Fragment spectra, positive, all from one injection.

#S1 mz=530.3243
473.2673   9 = C24H42O7P+ (C3H7N lost)
391.3129   5
390.3085   30
389.3045   100 = C25H41O3+
359.3184   4
358.3109   22 = C24H40NO+
315.2691   5 = C22H35O+
216.0638   6 = C5H15NO6P+
173.0205   4 = C3H10O6P+
159.1167   4 = C12H15+
147.1155   4
146.9797   4
135.1179   4
133.1012   4 = C10H13+
131.0853   5 = C10H11+
121.0994   5
119.0858   8 = C9H11+
107.0868   5
105.0702   4 = C8H9+
104.1084   7
95.0865   4
93.0708   5 = C7H9+
-> Probably LPE 22:4, C27H48NO7P, as [M+H]+. Confidence 0.82. RT = 7.2 min

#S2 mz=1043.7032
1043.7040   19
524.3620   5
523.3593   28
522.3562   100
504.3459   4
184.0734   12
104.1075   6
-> Composition C52H105N2O14P2+; not identified further. Some main peaks are unassigned, so the spectrum may be mixed. RT = 7.2 min

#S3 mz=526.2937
482.2348   10
481.2325   42
463.2219   5
386.2774   29
385.2738   100 = C25H37O3+
355.2828   6
354.2785   23
216.0639   5 = C5H15NO6P+
184.0721   7
173.0206   5 = C3H10O6P+
159.1169   6 = C12H15+
147.1166   5 = C11H15+
145.1013   7 = C11H13+
143.0854   6 = C11H11+
133.1004   9 = C10H13+
131.0855   9 = C10H11+
119.0854   10 = C9H11+
107.0862   6 = C8H11+
105.0707   7 = C8H9+
98.9844   6 = H4O4P+
93.0705   7 = C7H9+
91.0548   6 = C7H7+
-> Best ion formula, uncertain: C27H45NO7P+. Likely class: Glycerophospholipids. Confidence 0.84. RT = 6.8 min

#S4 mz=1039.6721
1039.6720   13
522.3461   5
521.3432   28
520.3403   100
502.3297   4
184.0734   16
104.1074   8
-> Best ion formula, uncertain: C52H101N2O14P2+. Some main peaks are unassigned, so the spectrum may be mixed. RT = 6.8 min

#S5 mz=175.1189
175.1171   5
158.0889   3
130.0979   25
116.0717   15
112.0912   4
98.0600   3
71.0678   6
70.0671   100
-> Best ion formula, uncertain: C6H15N4O2+. This spectrum alone may not be enough to confirm it. Some main peaks are unassigned, so the spectrum may be mixed. RT = 0.2 min

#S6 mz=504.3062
504.3013   6 = C23H48NNaO7P+ (precursor)
495.2429   4
478.2327   3
477.2280   9
462.2667   9
461.2635   28 = C21H43NaO7P+ (C2H5N lost)
343.3117   4
342.3087   27
341.3050   100 = C21H41O3+
285.2779   5
195.0021   4
164.0083   24 = C2H8NNaO4P+
145.9990   3
120.9670   28
-> Probably LPE 18:0, C23H48NO7P, as [M+Na]+. Confidence 0.75. RT = 7.5 min

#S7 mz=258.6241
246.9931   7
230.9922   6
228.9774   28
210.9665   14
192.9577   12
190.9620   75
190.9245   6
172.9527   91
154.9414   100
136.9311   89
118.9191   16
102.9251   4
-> Reads as inorganic or metal-containing ion. Confidence 0.80. RT = 6.8 min

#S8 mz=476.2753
476.2746   7 = C21H44NNaO7P+ (precursor)
468.2104   4
467.2065   12
450.2043   6
449.1982   17
434.2339   14
433.2328   100 = C19H39NaO7P+ (C2H5N lost)
431.1883   4
415.2221   12 = C19H37NaO6P+ (C2H7NO lost)
364.9715   7
353.2692   5
337.2740   3
326.9577   3
314.2776   13
313.2735   44 = C19H37O3+
308.9454   10
210.9691   4
195.0032   11 = C3H9NaO6P+
190.9636   3
172.9527   4
154.9426   3
120.9659   6
-> Tentatively the lipid LPE 16:0 (C21H44NO7P, [M+Na]+). Confidence 0.59. RT = 7.0 min

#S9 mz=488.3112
488.3104   9 = C23H48NNaO6P+ (precursor)
479.2461   7
461.2320   17
448.2486   7
447.2480   29
446.2701   21
445.2694   100 = C21H43NaO6P+ (C2H5N lost)
427.2581   6 = C21H41NaO5P+ (C2H7NO lost)
365.3029   8 = C21H42NaO3+
327.2897   13 = C20H39O3+
176.9883   3
145.9999   5 = C4H5NO3P+
120.9664   7
-> Probably LPE O-18:1, C23H48NO6P, as [M+Na]+. This ion alone may not settle the call. Confidence 0.84. RT = 7.3 min

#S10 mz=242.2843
242.2831   100 = C16H36N+ (precursor)
85.1018   11 = C6H13+
71.0877   5
-> Composition C16H36N+; not identified further. Likely class: Organonitrogen compounds. Confidence 1.00. RT = 7.1 min

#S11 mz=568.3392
568.3401   23 = C30H51NO7P+ (precursor)
550.3295   4
508.2516   4
507.2489   19
185.0762   6
184.0733   100 = C5H15NO4P+
125.0000   6 = C2H6O4P+
104.1074   26 = C5H14NO+
86.0974   4 = C5H12N+
-> Probably LPC 22:6, C30H50NO7P, as [M+H]+. Confidence 0.82. RT = 6.8 min

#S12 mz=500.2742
500.2764   11 = C23H44NNaO7P+ (precursor)
474.2038   14
473.1986   48
458.2353   28
457.2328   100 = C21H39NaO7P+ (C2H5N lost)
455.1834   5
439.2242   15 = C21H37NaO6P+ (C2H7NO lost)
362.2761   14
361.2737   85
338.2754   9
337.2740   29 = C21H37O3+
337.2068   7
330.2804   26 = C22H36NO+
228.9778   5
203.1783   10
198.0506   5
195.0037   11 = C3H9NaO6P+
173.0195   5
133.0989   7
129.0559   7
120.9657   7
119.0845   7
-> Likely formula C23H44NO7P ([M+Na]+, ion C23H44NNaO7P+). Likely class: Glycerophospholipids. Confidence 0.97. RT = 6.8 min

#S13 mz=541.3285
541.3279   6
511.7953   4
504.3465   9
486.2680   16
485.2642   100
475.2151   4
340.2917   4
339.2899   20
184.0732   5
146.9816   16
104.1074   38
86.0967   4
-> Ranked ion formulas (unconfirmed): C31H45N2O6+ (score 0.08, explains 48%). Fragments with one fitting formula: 104.1074 C5H14NO+. RT = 7.2 min

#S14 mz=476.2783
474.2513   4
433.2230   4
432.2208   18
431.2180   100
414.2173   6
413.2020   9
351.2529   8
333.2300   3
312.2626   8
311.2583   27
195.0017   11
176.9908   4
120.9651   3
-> Ranked ion formulas (unconfirmed): C23H43NO7P+ (score 0.18, explains 58%). RT = 6.5 min

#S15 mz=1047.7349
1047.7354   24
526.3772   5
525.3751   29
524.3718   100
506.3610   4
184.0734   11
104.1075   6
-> Composition C52H109N2O14P2+; not identified further. Some main peaks are unassigned, so the spectrum may be mixed. RT = 7.6 min

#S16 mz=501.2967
495.2393   11
478.2305   4
477.2292   15
462.2676   5
461.2642   30 = C21H43NaO7P+ (C3H4 lost)
343.3098   3
342.3066   18
341.3053   100 = C21H41O3+
308.9445   5
285.2819   6
267.2657   3
228.9760   5
195.0012   4
164.0089   19
145.9980   5
120.9663   28
-> Best ion formula, uncertain: C24H47NaO7P+. This ion alone may not settle the call. Confidence 0.88. RT = 7.5 min

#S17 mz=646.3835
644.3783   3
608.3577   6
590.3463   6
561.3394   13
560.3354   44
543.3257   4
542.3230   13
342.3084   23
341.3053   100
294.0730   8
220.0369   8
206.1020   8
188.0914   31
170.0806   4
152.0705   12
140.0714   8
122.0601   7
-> Fragments with one fitting formula: 140.0714 C7H10NO2+, 122.0601 C7H8NO+. RT = 7.4 min

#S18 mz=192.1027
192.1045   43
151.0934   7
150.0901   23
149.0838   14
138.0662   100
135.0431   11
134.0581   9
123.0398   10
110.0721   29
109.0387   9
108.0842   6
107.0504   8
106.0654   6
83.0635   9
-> Best ion formula, uncertain: C11H14NO2+. This spectrum alone may not be enough to confirm it. RT = 2.7 min

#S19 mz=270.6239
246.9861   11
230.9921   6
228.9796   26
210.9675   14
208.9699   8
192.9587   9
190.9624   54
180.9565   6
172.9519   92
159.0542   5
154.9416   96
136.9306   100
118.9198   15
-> Reads as inorganic or metal-containing ion. Confidence 0.80. RT = 6.8 min

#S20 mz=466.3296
423.2875   9 = C21H44O6P+ (C2H5N lost)
328.2926   17
327.2895   100 = C20H39O3+
296.2949   12 = C19H38NO+
292.3021   3
173.0215   19 = C3H10O6P+
155.0108   15 = C3H8O5P+
142.0277   4
111.1159   3
98.9846   21 = H4O4P+
97.1017   6 = C7H13+
95.0857   3
83.0853   3
-> Likely formula C23H48NO6P ([M+H]+, ion C23H49NO6P+). Likely class: Glycerophospholipids. Confidence 0.98. RT = 7.3 min

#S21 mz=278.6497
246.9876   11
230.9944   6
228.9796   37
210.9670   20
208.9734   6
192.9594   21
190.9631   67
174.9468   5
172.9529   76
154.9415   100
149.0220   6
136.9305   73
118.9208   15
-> Reads as inorganic or metal-containing ion. Confidence 0.80. RT = 7.6 min

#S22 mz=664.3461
628.3257   9 = C31H51NO10P+ (2 H2O lost)
623.0362   11
622.0312   71
610.3198   15
582.3105   7
581.3028   26
580.3049   54 = C30H47NO8P+ (CH8O4 lost)
563.2932   9
562.2924   21 = C30H45NO7P+
457.2355   9 = C23H38O7P+
362.2778   18
361.2756   100 = C23H37O3+
337.2751   6 = C21H37O3+
294.0705   14
220.0374   13 = C7H11NO5P+
206.1032   13 = C8H16NO5+
189.0961   7
188.0922   52 = C8H14NO4+
152.0702   7 = C8H10NO2+
140.0707   12 = C7H10NO2+
134.0603   5 = C8H8NO+
122.0610   14 = C7H8NO+
-> Likely formula C31H54NO12P ([M+H]+, ion C31H55NO12P+). Confidence 0.79. RT = 6.7 min.
Possible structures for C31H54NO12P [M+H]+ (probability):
- CCCCCC=CCC=CCC=CCC=CCCCC(=O)OC(CO)COP(=O)(O)OCCNCC1(O)OCC(O)C(O)C1O (in silico) 0.13
- CCCCCC=CCC=CCC=CCC=CCCCC(=O)OCC(O)COP(=O)(O)OCCNCC1(O)OCC(O)C(O)C1O (in silico) 0.06
- something else 0.81

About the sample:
Source given for the study: food metagenome
MS platform: maXis
Preparation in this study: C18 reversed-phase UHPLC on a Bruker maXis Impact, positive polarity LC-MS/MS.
Method: maXis Impact C18 RP-UHPLC positive mode
Setting: food
Material: eggs benedict, egg yolk
Study: GFOP CMI workshop test data
MassIVE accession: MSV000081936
